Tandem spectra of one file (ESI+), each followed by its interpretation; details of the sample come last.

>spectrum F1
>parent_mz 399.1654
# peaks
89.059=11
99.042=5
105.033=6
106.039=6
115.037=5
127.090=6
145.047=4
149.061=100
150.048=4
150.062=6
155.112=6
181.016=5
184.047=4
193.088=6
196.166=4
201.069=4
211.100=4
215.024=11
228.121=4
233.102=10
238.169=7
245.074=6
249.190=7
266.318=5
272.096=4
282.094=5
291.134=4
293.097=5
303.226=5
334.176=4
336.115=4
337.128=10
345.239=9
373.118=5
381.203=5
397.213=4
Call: Tentative composition C19H27O9+. A better scan would help confirm this. Elutes at 3.8 min.

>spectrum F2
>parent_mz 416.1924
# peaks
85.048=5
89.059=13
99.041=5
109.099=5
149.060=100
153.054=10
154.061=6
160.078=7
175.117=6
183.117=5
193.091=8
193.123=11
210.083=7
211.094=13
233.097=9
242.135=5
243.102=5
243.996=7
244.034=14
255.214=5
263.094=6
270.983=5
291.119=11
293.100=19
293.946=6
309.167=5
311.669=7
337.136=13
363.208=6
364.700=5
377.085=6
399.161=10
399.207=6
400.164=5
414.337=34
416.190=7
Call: Tentative composition C20H26N5O5+. A better scan would help confirm this. Elutes at 3.8 min.
Peaks: 149.060 C9H9O2+ | 153.054 C8H9O3+ | 154.061 C6H8N3O2+ | 183.117 C14H15+ | 193.123 C12H17O2+ | 233.097 C17H13O+ (loss of C3H13N5O4) | 243.102 C15H15O3+ (loss of C5H11N5O2) | 293.100 C13H15N3O5+• | 400.164 C19H22N5O5+ (loss of CH4) | 416.190 C20H26N5O5+ (precursor)

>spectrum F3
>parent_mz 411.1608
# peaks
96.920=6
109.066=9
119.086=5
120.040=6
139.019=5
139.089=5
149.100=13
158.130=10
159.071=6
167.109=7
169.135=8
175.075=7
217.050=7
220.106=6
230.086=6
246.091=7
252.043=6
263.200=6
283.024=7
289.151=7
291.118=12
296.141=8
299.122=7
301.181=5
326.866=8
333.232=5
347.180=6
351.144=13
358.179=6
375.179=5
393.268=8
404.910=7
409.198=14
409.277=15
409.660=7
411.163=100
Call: Tentative composition C18H28NaO9+. A better scan would help confirm this. Elutes at 3.8 min.

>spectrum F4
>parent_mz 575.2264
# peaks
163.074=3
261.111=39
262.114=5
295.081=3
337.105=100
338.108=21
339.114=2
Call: Tentative composition C31H36NaO9+. Elutes at 3.9 min.
Peaks: 261.111 C13H18NaO4+ | 337.105 C18H18NaO5+

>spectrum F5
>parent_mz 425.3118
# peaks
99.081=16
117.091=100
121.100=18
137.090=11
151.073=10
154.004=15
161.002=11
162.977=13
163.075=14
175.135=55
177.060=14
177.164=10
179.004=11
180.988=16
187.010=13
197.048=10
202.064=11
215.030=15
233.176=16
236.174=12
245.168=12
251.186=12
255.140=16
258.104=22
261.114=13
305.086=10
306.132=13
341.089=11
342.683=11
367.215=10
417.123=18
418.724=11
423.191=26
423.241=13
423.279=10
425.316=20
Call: [M+H]+ of C21H44O8, probably PPG (7), CC(O)COC(C)COC(C)COC(C)COC(C)COC(C)COC(C)CO. Some main peaks are unassigned, so the spectrum may be mixed. Elutes at 3.9 min.

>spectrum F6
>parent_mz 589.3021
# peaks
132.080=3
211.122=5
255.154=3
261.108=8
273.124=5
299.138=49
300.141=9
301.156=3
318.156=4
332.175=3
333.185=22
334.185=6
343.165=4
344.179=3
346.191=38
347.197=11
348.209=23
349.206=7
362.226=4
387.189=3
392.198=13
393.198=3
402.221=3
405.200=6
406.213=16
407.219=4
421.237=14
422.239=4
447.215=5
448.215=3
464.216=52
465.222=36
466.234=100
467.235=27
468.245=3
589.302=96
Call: C33H41N4O6+; most likely C33H40N4O6 as [M+H]+. No structure assigned. Likely class: Tetrapyrroles and derivatives. Elutes at 4.0 min.
Candidates for C33H40N4O6 [M+H]+, with the chance of each: CC=C1C(=CC2=NC(=Cc3[nH]c(CC4NC(=O)C(CC)=C4C)c(C)c3CCC(=O)O)C(CCC(=O)O)=C2C)NC(=O)C1C (in silico), p=0.13 | something else, p=0.87
Peaks: 261.108 C10H17N2O6+ | 273.124 C15H17N2O3+ | 299.138 C17H19N2O3+ | 333.185 C23H25O2+ | 346.191 C22H24N3O+ | 348.209 C22H26N3O+ | 392.198 C23H26N3O3+ (loss of C10H15NO3) | 406.213 C24H28N3O3+ (loss of C9H13NO3) | 421.237 C27H33O4+ (loss of C6H8N4O2) | 466.234 C26H32N3O5+ (loss of C7H9NO) | 589.302 C33H41N4O6+ (precursor)

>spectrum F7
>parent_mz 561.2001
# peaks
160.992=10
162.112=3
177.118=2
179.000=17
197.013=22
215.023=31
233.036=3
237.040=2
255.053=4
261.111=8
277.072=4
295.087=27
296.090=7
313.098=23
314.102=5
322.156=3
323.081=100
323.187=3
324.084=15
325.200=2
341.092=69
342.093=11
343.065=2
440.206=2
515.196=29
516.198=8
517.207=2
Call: Tentative composition C29H29F4N2O5+. A better scan would help confirm this. Elutes at 4.0 min.
Peaks: 261.111 C13H16F3O2+ | 515.196 C28H27F4N2O3+ (loss of CH2O2)

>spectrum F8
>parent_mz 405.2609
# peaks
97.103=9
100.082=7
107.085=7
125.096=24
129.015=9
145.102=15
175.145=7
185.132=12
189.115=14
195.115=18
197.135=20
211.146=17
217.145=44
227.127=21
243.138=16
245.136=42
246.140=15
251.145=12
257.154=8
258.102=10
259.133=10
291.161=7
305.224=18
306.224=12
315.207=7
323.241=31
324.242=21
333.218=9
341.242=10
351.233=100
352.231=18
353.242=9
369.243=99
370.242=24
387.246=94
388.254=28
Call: Tentative composition C22H38NaO5+. Another ion of the same compound would help confirm this. Elutes at 4.0 min.

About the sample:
Source: Homo sapiens
Instrument: maXis
This injection: material: feces
Title: Danone fermentation study
MassIVE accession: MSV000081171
